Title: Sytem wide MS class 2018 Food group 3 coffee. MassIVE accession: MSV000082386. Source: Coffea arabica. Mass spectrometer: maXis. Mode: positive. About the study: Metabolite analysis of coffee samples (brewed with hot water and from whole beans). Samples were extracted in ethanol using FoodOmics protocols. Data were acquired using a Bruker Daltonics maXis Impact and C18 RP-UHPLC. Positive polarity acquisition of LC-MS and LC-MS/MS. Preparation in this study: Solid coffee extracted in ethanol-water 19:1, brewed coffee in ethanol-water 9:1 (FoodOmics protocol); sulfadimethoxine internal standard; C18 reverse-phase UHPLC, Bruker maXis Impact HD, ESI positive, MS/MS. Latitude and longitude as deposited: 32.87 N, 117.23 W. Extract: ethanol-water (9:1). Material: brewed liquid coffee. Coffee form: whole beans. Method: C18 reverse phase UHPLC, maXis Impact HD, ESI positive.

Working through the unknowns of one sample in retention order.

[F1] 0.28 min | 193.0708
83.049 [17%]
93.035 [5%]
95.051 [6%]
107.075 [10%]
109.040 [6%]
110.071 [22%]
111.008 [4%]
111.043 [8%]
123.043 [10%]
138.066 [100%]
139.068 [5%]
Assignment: Best ion formula, uncertain: C7H13O6+. This spectrum alone may not be enough to confirm it. Much of the strong signal is not assigned to this ion.

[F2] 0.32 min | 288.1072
108.044 [26%] <C6H6NO+ (loss of C5H9N4NaO2)>
121.077 [27%] <C7H9N2+ (loss of C4H6N3NaO3)>
124.040 [58%] <C6H6NO2+ (loss of C5H9N4NaO)>
126.056 [21%]
131.061 [15%] <C8H7N2+ (loss of C3H8N3NaO3)>
133.075 [50%] <C8H9N2+ (loss of C3H6N3NaO3)>
134.081 [29%] <C5H12NO3+ (loss of C6H3N4Na)>
135.090 [21%] <C6H12N2Na+ (loss of C5H3N3O3)>
145.075 [31%] <C9H9N2+ (loss of C2H6N3NaO3)>
147.092 [67%] <C9H11N2+ (loss of C2H4N3NaO3)>
149.071 [18%] <C8H9N2O+ (loss of C3H6N3NaO2)>
159.092 [18%] <C10H11N2+ (loss of CH4N3NaO3)>
161.072 [20%] <C9H9N2O+ (loss of C2H6N3NaO2)>
161.107 [22%] <C10H13N2+ (loss of CH2N3NaO3)>
162.078 [16%] <C7H8N5+ (loss of C4H7NaO3)>
163.086 [70%] <C9H11N2O+ (loss of C2H4N3NaO2)>
175.086 [100%] <C10H11N2O+ (loss of CH4N3NaO2)>
176.090 [21%]
181.097 [17%] <C9H13N2O2+ (loss of C2H2N3NaO)>
189.102 [60%]
191.080 [23%]
193.098 [23%] <C10H13N2O2+ (loss of CH2N3NaO)>
205.095 [34%] <C9H14N2NaO2+ (loss of C2HN3O)>
209.091 [21%]
217.097 [82%] <C10H11N5O+•>
235.108 [29%]
253.118 [37%]
271.127 [61%]
Assignment: Best ion formula, uncertain: C11H15N5NaO3+. Another ion of the same compound would help confirm this.

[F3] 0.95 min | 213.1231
80.051 [8%]
94.053 [6%]
107.060 [16%] <C6H7N2+ (loss of C4H10O3)>
108.069 [19%] <C6H8N2+•>
119.061 [5%] <C7H7N2+ (loss of C3H10O3)>
120.071 [14%]
121.077 [17%] <C7H9N2+ (loss of C3H8O3)>
122.083 [28%] <C7H10N2+•>
123.091 [93%] <C7H11N2+ (loss of C3H6O3)>
132.071 [10%]
133.074 [6%]
134.082 [28%] <C5H12NO3+ (loss of C5H5N)>
135.091 [72%] <C8H11N2+ (loss of C2H6O3)>
136.098 [13%]
139.086 [10%]
144.072 [7%]
147.091 [58%]
148.098 [10%]
149.071 [6%] <C8H9N2O+ (loss of C2H8O2)>
149.106 [100%]
150.108 [6%]
151.086 [12%] <C8H11N2O+ (loss of C2H6O2)>
159.090 [11%]
165.103 [9%] <C9H13N2O+ (loss of CH4O2)>
175.086 [5%]
177.102 [43%] <C10H13N2O+ (loss of 2 H2O)>
195.111 [6%]
213.122 [10%] <C10H17N2O3+ precursor>
Assignment: Ion C10H17N2O3+, likely [M+H]+ of C10H16N2O3; structure open. Class: Diazines.
Structure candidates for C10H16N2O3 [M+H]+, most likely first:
0.13 4-(5,6-dimethylpyrazin-2-yl)butane-1,2,3-triol, Cc1ncc(CC(O)C(O)CO)nc1C
0.06 Cc1cnc(C)c(CC(O)C(O)CO)n1 (in silico)
0.03 Cc1cnc(CC(O)C(O)CO)c(C)n1 (in silico)
0.78 not listed

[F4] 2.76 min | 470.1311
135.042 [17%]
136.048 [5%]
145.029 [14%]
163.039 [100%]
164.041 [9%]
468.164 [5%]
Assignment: Unknown.

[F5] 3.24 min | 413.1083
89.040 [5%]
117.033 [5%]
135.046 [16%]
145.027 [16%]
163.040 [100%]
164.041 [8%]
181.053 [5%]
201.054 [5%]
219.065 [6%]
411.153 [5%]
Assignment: Tentative formulas, best first: C20H18FN4O3S+, score 0.81. If C20H18FN4O3S+: peaks explained: 219.065 C13H12FS+, 201.054 C12H9O3+, 181.053 C7H6FN4O+, 135.046 C5H8FO3+, 117.033 C8H5O+, 89.040 C4H6FO+.

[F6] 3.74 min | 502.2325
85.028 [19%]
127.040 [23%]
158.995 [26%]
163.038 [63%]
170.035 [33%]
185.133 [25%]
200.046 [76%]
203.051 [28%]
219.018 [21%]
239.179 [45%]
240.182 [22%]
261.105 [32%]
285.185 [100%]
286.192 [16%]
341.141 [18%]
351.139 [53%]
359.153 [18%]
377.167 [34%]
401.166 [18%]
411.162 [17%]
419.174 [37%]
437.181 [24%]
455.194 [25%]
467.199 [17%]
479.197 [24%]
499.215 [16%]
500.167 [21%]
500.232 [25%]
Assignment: By mass alone: 127.040 C6H7O3+, 85.028 C4H5O2+.

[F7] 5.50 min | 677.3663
163.038 [4%]
494.269 [12%]
495.279 [6%] <C22H40N4NaO7+ (loss of C12H10N2)>
677.362 [100%] <C34H50N6NaO7+ precursor>
Assignment: Ion C34H50N6NaO7+, likely [M+Na]+ of C34H50N6O7; structure open. Another ion of the same compound would help confirm this.
